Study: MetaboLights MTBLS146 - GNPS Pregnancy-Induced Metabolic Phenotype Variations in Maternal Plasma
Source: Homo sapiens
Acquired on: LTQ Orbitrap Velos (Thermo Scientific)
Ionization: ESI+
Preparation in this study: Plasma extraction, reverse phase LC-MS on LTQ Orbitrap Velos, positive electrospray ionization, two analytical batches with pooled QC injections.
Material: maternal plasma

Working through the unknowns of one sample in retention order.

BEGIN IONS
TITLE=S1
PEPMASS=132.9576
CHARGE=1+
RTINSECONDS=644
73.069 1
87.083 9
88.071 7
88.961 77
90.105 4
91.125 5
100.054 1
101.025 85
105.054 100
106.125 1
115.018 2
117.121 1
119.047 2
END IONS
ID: Likely inorganic or metal-containing ion. A better scan would help confirm this. Confidence 0.68.

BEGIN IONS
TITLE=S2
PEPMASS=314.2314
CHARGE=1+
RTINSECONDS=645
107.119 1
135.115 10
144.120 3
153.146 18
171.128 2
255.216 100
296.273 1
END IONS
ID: Tentative composition C17H32NO4+. A better scan would help confirm this. Much of the strong signal is not assigned to this ion.

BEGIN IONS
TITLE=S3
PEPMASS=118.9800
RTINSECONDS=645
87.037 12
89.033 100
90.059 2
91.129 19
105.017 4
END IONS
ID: Likely inorganic or metal-containing ion. A better scan would help confirm this. Confidence 0.78.

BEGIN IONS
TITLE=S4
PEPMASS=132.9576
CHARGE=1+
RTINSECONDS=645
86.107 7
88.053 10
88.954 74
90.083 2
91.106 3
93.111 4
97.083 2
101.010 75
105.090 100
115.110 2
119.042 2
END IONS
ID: Likely inorganic or metal-containing ion. A better scan would help confirm this. Confidence 0.67.

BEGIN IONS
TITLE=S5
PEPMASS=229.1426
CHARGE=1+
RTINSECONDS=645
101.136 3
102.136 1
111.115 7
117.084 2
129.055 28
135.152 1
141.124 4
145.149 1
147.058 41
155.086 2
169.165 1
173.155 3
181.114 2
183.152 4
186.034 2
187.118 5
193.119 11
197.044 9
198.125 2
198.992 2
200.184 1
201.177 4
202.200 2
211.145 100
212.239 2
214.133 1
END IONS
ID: Ion formula C12H21O4+; adduct and structure open. A better scan would help confirm this. Much of the strong signal is not assigned to this ion.

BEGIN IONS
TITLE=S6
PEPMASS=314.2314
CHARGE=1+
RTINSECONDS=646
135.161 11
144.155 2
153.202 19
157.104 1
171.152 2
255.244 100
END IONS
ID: Tentative composition C17H32NO4+. A better scan would help confirm this. Much of the strong signal is not assigned to this ion.

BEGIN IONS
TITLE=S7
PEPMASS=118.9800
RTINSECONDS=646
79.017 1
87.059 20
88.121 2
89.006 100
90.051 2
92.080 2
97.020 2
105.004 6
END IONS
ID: Likely inorganic or metal-containing ion. A better scan would help confirm this. Confidence 0.78.

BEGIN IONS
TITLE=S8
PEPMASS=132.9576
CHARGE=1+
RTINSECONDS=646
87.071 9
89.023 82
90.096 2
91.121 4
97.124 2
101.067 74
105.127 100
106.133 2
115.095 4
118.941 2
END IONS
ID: Likely inorganic or metal-containing ion. A better scan would help confirm this. Confidence 0.68.
